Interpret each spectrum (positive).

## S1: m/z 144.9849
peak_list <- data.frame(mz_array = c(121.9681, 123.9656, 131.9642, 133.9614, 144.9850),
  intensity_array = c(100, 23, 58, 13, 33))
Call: Likely inorganic or metal-containing ion. A better scan would help confirm this. Observed at 594 s.

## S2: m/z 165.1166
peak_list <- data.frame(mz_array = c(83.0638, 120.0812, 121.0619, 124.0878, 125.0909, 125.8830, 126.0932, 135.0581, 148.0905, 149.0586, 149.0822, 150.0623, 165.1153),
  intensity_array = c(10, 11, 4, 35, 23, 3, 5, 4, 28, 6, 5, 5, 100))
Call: Neutral losses: NH3 to 148.0905. Fragments with one fitting formula: 120.0812 C8H10N+. No confident formula. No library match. Observed at 597 s.

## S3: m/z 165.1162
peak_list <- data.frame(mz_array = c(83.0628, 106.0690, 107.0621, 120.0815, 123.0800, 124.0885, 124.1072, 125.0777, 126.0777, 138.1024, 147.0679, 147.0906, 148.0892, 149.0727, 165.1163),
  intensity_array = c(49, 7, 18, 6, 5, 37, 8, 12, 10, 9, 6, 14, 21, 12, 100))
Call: The ion at 83.0628 would be the monomer if this is a proton-bound dimer. Neutral losses: NH3 to 148.0892. Fragments with one fitting formula: 120.0815 C8H10N+. No confident formula. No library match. Observed at 598 s.

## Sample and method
Study organism: Homo sapiens
Acquired on: maXis
Sample metadata: extract: SPE, 100% methanol elution; medium: reinforced clostridial medium; strain: Lactobacillus jensenii EX849587VC03; setting: anaerobic; material: culture supernatant; method: C18 reverse phase, positive ESI, maXis Impact HD
Project: HMP cultures full set
Repository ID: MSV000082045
